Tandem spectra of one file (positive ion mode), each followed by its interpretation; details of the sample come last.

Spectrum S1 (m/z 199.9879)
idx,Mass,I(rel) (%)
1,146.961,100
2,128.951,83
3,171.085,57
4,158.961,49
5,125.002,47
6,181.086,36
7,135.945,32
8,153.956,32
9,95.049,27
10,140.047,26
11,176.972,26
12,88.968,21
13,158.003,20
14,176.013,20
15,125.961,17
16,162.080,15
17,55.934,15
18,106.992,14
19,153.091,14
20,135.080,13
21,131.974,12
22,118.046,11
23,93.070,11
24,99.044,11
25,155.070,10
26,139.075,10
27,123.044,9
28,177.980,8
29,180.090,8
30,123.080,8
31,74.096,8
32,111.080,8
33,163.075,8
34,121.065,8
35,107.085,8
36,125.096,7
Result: Reads as iron adduct ion (FeC5H8N2O3+). Confidence 0.94. Elutes at 52 s.

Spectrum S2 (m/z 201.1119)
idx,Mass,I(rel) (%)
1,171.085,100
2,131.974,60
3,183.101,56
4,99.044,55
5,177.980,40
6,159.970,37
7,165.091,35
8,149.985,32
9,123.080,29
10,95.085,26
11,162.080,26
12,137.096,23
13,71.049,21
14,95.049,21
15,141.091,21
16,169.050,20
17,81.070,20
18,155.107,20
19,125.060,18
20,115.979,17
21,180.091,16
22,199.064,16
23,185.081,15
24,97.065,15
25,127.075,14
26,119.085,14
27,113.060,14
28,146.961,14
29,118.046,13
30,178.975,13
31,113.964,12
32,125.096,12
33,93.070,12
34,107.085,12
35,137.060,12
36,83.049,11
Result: Ion C10H17O4+, likely [M+H]+ of C10H16O4; structure open. Confidence 0.76. Elutes at 52 s.
Assigned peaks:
71.049: C4H7O+
81.070: C6H9+
83.049: C5H7O+
93.070: C7H9+
95.049: C6H7O+
95.085: C7H11+
97.065: C6H9O+
99.044: C5H7O2+
107.085: C8H11+ (C2H6O4 lost)
113.060: C6H9O2+ (C4H8O2 lost)
119.085: C9H11+ (CH6O4 lost)
123.080: C8H11O+ (C2H6O3 lost)
125.060: C7H9O2+ (C3H8O2 lost)
127.075: C7H11O2+ (C3H6O2 lost)
137.060: C8H9O2+ (C2H8O2 lost)
137.096: C9H13O+ (CH2O2 + H2O lost)
141.091: C8H13O2+ (C2H4O2 lost)
155.107: C9H15O2+ (CH2O2 lost)
165.091: C10H13O2+ (2 H2O lost)
183.101: C10H15O3+ (H2O lost)
185.081: C9H13O4+ (CH4 lost)

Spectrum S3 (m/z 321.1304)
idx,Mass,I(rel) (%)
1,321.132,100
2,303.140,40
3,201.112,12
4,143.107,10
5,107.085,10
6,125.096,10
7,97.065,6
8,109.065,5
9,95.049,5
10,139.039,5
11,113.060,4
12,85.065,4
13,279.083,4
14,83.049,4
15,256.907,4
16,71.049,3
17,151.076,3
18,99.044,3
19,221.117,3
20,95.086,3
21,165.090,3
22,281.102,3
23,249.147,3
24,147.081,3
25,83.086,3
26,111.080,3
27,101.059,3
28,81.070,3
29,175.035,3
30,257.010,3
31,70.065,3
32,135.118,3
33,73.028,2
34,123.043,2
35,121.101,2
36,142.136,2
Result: Tentative composition C15H22NaO6+. A better scan would help confirm this. Confidence 0.80. Elutes at 53 s.
Assigned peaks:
71.049: C4H7O+
73.028: C3H5O2+
81.070: C6H9+
83.049: C5H7O+
83.086: C6H11+
85.065: C5H9O+
95.049: C6H7O+
95.086: C7H11+
97.065: C6H9O+
99.044: C5H7O2+
101.059: C5H9O2+
107.085: C8H11+
109.065: C7H9O+
111.080: C7H11O+
113.060: C6H9O2+
121.101: C9H13+
123.043: C7H7O2+
135.118: C10H15+
139.039: C7H7O3+
143.107: C8H15O2+
147.081: C10H11O+
151.076: C9H11O2+
165.090: C10H13O2+
201.112: C10H17O4+
221.117: C13H17O3+
279.083: C12H16NaO6+ (C3H6 lost)
321.132: precursor

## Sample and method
Source given for the study: built environment
Mass spectrometer: Q Exactive
Extract: 50% ethanol
Method: C18 positive ESI Q Exactive Plus
Setting: teaching building
Material: wood surface swab
Surface location: Table
Data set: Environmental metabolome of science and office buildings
